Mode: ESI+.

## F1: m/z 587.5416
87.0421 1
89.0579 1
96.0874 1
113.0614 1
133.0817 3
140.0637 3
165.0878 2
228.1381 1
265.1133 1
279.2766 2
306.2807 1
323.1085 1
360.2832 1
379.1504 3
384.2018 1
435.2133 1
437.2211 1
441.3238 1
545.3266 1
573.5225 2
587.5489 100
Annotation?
Ion formula C36H72N2NaO2+; adduct and structure open. This ion alone may not settle the call. Retention 3.1 min.

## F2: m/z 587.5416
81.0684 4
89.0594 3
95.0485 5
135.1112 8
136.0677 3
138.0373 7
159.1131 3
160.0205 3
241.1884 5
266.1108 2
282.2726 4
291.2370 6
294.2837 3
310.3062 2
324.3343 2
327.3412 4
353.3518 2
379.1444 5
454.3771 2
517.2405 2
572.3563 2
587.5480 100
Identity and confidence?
Ion formula C36H72N2NaO2+; adduct and structure open. This ion alone may not settle the call. Retention 3.1 min.

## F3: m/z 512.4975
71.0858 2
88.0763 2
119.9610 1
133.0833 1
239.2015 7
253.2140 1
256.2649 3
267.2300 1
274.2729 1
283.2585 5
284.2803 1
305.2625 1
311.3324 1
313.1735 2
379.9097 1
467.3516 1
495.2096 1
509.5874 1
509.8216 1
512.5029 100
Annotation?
Best ion formula, uncertain: C32H66NO3+. A better scan would help confirm this. Retention 3.3 min.
Peak assignments: 71.0858 C5H11+; 88.0763 C4H10NO+; 239.2015 C15H27O2+; 253.2140 C16H29O2+; 256.2649 C16H34NO+; 267.2300 C17H31O2+; 274.2729 C16H36NO2+; 311.3324 C21H43O+; 512.5029 precursor

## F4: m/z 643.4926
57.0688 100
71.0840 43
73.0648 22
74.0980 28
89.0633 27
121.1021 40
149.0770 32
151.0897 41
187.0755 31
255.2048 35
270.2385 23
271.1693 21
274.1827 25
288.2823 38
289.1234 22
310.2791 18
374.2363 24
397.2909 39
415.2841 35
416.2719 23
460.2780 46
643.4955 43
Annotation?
Low-mass fragments fit 121.1021 C9H13+, 71.0840 C5H11+, 57.0688 C4H9+. No confident formula. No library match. Retention 3.4 min.

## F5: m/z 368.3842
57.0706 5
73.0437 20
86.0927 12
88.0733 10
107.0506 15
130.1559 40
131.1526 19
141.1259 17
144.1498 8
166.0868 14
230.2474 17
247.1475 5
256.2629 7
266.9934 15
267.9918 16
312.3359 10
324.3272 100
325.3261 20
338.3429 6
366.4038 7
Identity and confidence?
Ion formula C24H50NO+; adduct and structure open. A better scan would help confirm this. Retention 3.4 min.

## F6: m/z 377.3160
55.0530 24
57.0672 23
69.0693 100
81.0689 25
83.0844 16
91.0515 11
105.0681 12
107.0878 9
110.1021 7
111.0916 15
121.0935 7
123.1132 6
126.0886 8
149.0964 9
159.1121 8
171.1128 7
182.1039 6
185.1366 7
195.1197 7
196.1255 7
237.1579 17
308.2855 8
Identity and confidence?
Ion formula C28H41+; adduct and structure open. Likely class: Steroids and steroid derivatives. A better scan would help confirm this. Retention 3.4 min.
Peak assignments: 55.0530 C4H7+; 69.0693 C5H9+; 81.0689 C6H9+; 83.0844 C6H11+; 105.0681 C8H9+

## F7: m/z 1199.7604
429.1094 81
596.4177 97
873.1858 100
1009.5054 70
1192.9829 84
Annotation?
Best ion formula, uncertain: C73H108NaO12+. A better scan would help confirm this. Retention 3.4 min.

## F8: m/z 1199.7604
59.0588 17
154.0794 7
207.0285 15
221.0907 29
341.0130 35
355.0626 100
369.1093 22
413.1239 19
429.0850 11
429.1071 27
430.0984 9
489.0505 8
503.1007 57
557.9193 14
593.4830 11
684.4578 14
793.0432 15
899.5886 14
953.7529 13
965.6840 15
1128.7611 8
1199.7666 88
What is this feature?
[M+Na]+ of C73H108O12, probably Antioxidant 1010, CC(C)(C)c1cc(CCC(=O)OCC(COC(=O)CCc2cc(C(C)(C)C)c(O)c(C(C)(C)C)c2)(COC(=O)CCc2cc(C(C)(C)C)c(O)c(C(C)(C)C)c2)COC(=O)CCc2cc(C(C)(C)C)c(O)c(C(C)(C)C)c2)cc(C(C)(C)C)c1O. A better scan would help confirm this. Retention 3.4 min.
Ranked candidates for C73H108O12 [M+Na]+: Antioxidant 1010, CC(C)(C)c1cc(CCC(=O)OCC(COC(=O)CCc2cc(C(C)(C)C)c(O)c(C(C)(C)C)c2)(COC(=O)CCc2cc(C(C)(C)C)c(O)c(C(C)(C)C)c2)COC(=O)CCc2cc(C(C)(C)C)c(O)c(C(C)(C)C)c2)cc(C(C)(C)C)c1O (89%); not listed (11%)
Peak assignments: 207.0285 C10H7O5+; 221.0907 C14H14NaO+; 413.1239 C22H21O8+; 1199.7666 precursor

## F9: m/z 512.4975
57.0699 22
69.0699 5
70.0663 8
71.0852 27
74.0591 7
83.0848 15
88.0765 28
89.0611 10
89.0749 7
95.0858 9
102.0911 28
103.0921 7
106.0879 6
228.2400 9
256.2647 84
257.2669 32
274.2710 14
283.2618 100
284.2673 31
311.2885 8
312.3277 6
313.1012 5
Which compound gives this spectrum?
Best ion formula, uncertain: C32H66NO3+. A better scan would help confirm this. Retention 3.4 min.
Peak assignments: 57.0699 C4H9+; 69.0699 C5H9+; 70.0663 C4H8N+; 71.0852 C5H11+; 74.0591 C3H8NO+; 83.0848 C6H11+; 88.0765 C4H10NO+; 95.0858 C7H11+; 102.0911 C5H12NO+; 256.2647 C16H34NO+; 274.2710 C16H36NO2+; 283.2618 C18H35O2+; 312.3277 C20H42NO+

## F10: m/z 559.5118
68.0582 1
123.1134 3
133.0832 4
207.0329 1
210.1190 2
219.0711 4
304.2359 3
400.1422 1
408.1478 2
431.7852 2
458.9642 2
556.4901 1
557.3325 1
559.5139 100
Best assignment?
Best ion formula, uncertain: C34H68N2NaO2+. This ion alone may not settle the call. Retention 3.5 min.

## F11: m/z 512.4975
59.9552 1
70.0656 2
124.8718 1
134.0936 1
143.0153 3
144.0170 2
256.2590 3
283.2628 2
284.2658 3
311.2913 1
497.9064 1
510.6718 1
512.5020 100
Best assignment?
Best ion formula, uncertain: C32H66NO3+. A better scan would help confirm this. Retention 3.5 min.

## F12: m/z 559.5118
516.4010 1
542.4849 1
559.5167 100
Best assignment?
Tentatively N-[2-(hexadecanoylamino)ethyl]hexadecanamide, CCCCCCCCCCCCCCCC(=O)NCCNC(=O)CCCCCCCCCCCCCCC or a related isomer (C34H68N2O2, [M+Na]+). Likely class: Fatty Acyls. This ion alone may not settle the call. Retention 3.6 min.
Peak assignments: 542.4849 C34H65NNaO2+ (NH3 lost); 559.5167 precursor

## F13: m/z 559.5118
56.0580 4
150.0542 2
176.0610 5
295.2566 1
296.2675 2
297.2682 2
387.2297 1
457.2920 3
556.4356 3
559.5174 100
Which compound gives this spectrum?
Ion formula C34H68N2NaO2+; adduct and structure open. This ion alone may not settle the call. Retention 3.6 min.

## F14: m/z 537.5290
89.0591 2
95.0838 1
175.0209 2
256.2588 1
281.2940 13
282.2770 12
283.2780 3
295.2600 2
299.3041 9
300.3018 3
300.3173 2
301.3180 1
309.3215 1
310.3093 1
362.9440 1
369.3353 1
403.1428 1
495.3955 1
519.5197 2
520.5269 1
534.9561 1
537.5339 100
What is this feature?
Tentatively N-[2-(hexadecanoylamino)ethyl]hexadecanamide, CCCCCCCCCCCCCCCC(=O)NCCNC(=O)CCCCCCCCCCCCCCC or a related isomer (C34H68N2O2, [M+H]+). Retention 3.6 min.
Ranked candidates for C34H68N2O2 [M+H]+: N-[2-(hexadecanoylamino)ethyl]hexadecanamide, CCCCCCCCCCCCCCCC(=O)NCCNC(=O)CCCCCCCCCCCCCCC (54%); not listed (46%)
Peak assignments: 95.0838 C7H11+; 281.2940 C18H37N2+; 282.2770 C18H36NO+; 295.2600 C19H35O2+; 299.3041 C18H39N2O+; 301.3180 C18H41N2O+; 310.3093 C20H40NO+; 519.5197 C34H67N2O+ (H2O lost); 537.5339 precursor

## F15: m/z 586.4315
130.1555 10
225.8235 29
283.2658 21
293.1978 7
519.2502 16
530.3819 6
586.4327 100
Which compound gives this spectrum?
Best ion formula, uncertain: C36H61NO3P+. A better scan would help confirm this. Retention 3.6 min.

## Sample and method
Species: Antarctic bacteria
Mass spectrometer: Agilent QTOF
Treatment: sodium nitroprusside (SNP)
Medium: R2YE
Title: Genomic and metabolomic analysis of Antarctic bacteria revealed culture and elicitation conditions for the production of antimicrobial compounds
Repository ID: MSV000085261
